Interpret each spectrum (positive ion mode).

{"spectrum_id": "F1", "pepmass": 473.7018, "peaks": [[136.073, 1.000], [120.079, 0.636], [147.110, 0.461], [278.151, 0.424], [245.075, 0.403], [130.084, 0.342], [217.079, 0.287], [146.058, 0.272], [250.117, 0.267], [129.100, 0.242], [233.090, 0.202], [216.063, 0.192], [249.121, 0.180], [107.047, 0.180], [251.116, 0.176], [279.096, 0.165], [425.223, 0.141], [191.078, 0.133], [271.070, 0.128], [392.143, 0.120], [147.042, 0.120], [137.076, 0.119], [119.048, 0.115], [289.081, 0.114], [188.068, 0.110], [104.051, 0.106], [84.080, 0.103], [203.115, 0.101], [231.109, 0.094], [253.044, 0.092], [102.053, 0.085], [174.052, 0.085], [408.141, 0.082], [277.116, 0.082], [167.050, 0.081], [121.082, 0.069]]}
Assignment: Fragments with one fitting formula: 102.053 C4H8NO2+, 84.080 C5H10N+. RT = 3.1 min

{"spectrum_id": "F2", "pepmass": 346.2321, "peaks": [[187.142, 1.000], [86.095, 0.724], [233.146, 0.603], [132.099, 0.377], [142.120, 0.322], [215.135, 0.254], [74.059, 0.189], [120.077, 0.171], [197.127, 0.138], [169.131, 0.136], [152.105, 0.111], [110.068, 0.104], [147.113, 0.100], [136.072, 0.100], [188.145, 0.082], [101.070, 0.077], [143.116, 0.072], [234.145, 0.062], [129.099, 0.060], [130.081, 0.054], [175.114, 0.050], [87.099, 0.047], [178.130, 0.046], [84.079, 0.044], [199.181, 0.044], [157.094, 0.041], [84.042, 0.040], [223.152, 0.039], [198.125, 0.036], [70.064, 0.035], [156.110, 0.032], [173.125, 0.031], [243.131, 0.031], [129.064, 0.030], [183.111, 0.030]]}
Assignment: Main product ions: 187.142 C9H19N2O2+, 86.095 C5H12N+. [M+H]+ of C16H31N3O5; a weak lead is Thr-Leu-Ile, CCC(C)C(NC(=O)C(CC(C)C)NC(=O)C(N)C(C)O)C(=O)O or something close to it. Likely class: Polypeptides. RT = 3.1 min

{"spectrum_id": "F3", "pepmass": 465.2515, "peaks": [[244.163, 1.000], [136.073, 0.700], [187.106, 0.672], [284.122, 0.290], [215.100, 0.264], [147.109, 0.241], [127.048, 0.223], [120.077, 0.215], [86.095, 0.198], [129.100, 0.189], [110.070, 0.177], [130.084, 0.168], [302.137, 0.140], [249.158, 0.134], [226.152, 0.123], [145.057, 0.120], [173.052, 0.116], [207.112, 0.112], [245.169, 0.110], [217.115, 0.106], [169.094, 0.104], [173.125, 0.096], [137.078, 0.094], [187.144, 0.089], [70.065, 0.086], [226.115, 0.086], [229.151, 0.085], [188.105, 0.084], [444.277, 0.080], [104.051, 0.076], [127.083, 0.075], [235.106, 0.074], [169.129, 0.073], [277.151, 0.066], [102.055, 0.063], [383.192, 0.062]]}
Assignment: Fragments with one fitting formula: 173.052 C6H9N2O4+, 102.055 C4H8NO2+, 86.095 C5H12N+, 70.065 C4H8N+. RT = 3.1 min

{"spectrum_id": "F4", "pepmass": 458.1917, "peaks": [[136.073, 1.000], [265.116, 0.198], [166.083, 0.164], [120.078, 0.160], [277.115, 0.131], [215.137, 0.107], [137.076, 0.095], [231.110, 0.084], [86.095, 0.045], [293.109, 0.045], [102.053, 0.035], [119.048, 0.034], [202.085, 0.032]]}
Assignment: Fragment formulas: 277.115 C14H17N2O4+, 265.116 C13H17N2O4+, 166.083 C9H12NO2+. [M+H]+ of C23H27N3O7; a weak lead is Tyr-Glu-Phe, NC(Cc1ccc(O)cc1)C(=O)NC(CCC(=O)O)C(=O)NC(Cc1ccccc1)C(=O)O or something close to it. RT = 3.1 min.
Candidates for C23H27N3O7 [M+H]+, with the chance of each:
  Tyr-Glu-Phe, NC(Cc1ccc(O)cc1)C(=O)NC(CCC(=O)O)C(=O)NC(Cc1ccccc1)C(=O)O 63%
  Tyr-Phe-Glu, NC(Cc1ccc(O)cc1)C(=O)NC(Cc1ccccc1)C(=O)NC(CCC(=O)O)C(=O)O 4%
  none of these 33%

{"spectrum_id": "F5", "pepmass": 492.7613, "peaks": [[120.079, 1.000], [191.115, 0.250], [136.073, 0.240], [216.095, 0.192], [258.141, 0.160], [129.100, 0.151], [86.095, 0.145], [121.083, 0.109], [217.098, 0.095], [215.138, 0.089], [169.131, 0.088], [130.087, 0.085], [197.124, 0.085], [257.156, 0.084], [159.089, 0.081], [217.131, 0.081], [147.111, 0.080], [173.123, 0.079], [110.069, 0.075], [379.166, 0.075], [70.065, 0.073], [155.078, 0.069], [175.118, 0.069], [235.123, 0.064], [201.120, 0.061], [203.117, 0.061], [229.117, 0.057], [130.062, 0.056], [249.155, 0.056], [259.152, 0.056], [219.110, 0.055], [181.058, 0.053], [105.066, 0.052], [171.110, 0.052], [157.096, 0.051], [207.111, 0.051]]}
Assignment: Fragments with one fitting formula: 86.095 C5H12N+, 70.065 C4H8N+. RT = 3.1 min

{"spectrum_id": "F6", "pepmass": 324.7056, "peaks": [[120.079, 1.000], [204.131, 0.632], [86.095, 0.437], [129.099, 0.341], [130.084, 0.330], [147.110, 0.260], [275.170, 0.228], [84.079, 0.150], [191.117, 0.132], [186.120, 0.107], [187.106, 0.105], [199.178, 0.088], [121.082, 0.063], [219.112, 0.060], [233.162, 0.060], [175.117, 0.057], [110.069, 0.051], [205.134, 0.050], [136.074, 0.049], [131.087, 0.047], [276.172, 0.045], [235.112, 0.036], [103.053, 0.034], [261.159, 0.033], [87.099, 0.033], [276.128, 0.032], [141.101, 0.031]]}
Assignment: Fragments with one fitting formula: 86.095 C5H12N+, 84.079 C5H10N+. RT = 3.1 min

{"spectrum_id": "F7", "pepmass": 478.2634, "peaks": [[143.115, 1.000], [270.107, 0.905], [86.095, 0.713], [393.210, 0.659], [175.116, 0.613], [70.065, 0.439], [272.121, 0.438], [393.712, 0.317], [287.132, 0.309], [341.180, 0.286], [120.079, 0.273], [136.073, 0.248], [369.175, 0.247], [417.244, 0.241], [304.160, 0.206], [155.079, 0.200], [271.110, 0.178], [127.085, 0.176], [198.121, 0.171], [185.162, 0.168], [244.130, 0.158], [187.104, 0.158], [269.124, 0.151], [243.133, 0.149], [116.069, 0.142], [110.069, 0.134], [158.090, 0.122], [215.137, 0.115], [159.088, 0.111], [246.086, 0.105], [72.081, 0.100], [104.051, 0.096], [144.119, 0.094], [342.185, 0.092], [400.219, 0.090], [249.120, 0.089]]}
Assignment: Ion C23H36N5O6+, likely [M+H]+ of C23H35N5O6; structure open. A better scan would help confirm this. RT = 3.1 min.
Candidates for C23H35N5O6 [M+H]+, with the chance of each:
  CC(C)CC(NC(=O)C(CCC(N)=O)NC(=O)C(C)NC(=O)C(N)Cc1ccccc1)C(=O)O (in silico) 11%
  none of these 89%

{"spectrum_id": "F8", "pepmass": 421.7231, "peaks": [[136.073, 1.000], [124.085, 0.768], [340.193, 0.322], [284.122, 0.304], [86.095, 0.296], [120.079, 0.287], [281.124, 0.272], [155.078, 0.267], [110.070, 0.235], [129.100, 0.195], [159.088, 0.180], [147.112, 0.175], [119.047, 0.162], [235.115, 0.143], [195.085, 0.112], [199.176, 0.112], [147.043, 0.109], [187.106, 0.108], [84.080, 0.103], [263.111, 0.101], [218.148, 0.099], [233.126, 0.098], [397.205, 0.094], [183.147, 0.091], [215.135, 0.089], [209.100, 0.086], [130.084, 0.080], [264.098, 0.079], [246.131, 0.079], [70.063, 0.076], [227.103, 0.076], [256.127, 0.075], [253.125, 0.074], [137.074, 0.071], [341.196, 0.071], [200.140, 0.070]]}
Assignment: Fragments with one fitting formula: 86.095 C5H12N+, 84.080 C5H10N+, 70.063 C4H8N+. RT = 3.1 min

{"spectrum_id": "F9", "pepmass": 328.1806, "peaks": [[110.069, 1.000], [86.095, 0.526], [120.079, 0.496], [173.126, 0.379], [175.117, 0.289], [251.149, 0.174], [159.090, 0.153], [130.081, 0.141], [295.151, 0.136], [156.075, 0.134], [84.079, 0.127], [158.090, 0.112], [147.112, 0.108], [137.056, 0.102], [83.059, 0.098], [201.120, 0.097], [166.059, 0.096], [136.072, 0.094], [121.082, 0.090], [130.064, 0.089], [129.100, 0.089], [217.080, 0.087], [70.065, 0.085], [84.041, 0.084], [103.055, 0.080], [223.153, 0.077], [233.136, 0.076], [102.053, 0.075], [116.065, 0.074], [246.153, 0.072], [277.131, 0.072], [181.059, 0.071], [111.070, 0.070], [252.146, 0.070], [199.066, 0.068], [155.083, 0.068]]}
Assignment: Fragments with one fitting formula: 102.053 C4H8NO2+, 86.095 C5H12N+, 84.079 C5H10N+, 70.065 C4H8N+. RT = 3.2 min

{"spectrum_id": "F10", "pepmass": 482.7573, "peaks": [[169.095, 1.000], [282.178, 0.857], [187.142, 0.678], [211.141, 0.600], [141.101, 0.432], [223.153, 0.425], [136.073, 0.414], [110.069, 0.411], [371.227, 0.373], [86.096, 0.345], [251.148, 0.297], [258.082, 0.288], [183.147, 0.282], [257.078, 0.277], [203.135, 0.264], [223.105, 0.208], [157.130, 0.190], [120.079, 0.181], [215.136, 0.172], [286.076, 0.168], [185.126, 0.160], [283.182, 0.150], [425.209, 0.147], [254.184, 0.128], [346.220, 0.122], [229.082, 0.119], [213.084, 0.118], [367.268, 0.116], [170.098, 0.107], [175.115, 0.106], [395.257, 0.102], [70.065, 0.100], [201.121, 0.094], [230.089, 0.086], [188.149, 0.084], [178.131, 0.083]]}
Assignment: Fragments with one fitting formula: 86.096 C5H12N+, 70.065 C4H8N+. RT = 3.2 min

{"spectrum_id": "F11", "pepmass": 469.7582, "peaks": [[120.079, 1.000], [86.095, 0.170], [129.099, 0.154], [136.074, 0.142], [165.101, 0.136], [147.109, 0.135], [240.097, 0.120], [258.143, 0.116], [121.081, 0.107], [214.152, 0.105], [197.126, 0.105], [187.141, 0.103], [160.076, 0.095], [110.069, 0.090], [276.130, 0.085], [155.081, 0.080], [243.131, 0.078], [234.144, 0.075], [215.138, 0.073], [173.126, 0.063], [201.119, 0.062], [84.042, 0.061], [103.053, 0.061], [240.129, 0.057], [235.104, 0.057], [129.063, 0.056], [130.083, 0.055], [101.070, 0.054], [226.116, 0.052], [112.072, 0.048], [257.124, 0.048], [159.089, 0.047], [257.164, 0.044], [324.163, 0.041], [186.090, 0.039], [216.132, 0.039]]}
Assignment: Fragments with one fitting formula: 103.053 C8H7+, 101.070 C4H9N2O+, 86.095 C5H12N+. RT = 3.2 min

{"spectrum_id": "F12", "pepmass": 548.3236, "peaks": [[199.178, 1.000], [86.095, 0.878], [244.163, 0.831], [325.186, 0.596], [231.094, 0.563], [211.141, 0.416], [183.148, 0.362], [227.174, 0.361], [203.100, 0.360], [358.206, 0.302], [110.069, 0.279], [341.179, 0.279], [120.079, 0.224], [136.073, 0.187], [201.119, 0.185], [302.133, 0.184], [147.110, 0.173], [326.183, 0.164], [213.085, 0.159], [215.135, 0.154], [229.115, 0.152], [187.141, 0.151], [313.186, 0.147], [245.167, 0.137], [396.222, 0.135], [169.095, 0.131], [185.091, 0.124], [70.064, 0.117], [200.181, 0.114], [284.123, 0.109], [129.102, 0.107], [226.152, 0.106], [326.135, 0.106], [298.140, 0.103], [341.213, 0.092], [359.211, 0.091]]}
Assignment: Fragments with one fitting formula: 86.095 C5H12N+, 70.064 C4H8N+. RT = 3.2 min

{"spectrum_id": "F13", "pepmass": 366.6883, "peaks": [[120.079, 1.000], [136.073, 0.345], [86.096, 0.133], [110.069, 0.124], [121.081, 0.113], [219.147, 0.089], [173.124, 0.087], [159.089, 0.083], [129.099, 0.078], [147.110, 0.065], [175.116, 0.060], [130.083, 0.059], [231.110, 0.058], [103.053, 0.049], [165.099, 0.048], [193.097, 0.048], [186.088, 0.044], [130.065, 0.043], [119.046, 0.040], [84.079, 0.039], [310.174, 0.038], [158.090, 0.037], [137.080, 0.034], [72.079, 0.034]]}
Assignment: Fragments with one fitting formula: 86.096 C5H12N+. RT = 3.2 min

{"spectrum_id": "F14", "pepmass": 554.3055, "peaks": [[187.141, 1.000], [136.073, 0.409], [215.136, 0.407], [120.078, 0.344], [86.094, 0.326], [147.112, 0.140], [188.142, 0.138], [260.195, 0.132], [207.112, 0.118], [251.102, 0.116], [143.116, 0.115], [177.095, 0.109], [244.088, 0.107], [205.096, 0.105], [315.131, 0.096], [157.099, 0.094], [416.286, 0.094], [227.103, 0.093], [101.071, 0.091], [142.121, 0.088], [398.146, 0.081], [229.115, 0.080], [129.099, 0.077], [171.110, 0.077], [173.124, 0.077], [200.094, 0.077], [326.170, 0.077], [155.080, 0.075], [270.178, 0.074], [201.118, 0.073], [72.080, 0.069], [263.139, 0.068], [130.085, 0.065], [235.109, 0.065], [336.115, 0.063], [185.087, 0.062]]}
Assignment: Fragments with one fitting formula: 101.071 C4H9N2O+, 86.094 C5H12N+, 72.080 C4H10N+. RT = 3.2 min

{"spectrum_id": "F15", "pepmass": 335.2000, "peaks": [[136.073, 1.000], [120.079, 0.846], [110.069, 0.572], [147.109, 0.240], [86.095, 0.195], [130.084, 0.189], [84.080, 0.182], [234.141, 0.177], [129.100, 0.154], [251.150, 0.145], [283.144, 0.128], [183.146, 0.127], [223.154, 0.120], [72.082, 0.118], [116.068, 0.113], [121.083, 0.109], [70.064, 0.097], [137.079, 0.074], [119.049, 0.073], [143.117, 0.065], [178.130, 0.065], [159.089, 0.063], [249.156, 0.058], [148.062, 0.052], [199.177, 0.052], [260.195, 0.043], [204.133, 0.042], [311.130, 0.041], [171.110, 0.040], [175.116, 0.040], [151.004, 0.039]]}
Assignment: Fragments with one fitting formula: 143.117 C7H15N2O+, 116.068 C5H10NO2+, 86.095 C5H12N+, 84.080 C5H10N+, 70.064 C4H8N+. RT = 3.3 min

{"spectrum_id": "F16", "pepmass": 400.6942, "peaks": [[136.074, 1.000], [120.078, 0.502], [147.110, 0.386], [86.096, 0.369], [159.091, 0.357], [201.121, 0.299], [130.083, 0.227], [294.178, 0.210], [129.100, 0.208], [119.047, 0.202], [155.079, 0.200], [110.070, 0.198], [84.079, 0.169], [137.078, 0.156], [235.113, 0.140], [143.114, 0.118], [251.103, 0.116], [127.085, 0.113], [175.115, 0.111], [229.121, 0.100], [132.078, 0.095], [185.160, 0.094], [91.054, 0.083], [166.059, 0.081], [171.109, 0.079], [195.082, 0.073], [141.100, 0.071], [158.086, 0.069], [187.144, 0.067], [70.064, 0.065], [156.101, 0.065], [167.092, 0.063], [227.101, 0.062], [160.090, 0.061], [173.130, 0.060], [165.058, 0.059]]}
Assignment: Fragments with one fitting formula: 91.054 C7H7+, 86.096 C5H12N+, 84.079 C5H10N+, 70.064 C4H8N+. RT = 3.3 min

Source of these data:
Sample origin: Mus musculus
Mass spectrometer: impact
Method: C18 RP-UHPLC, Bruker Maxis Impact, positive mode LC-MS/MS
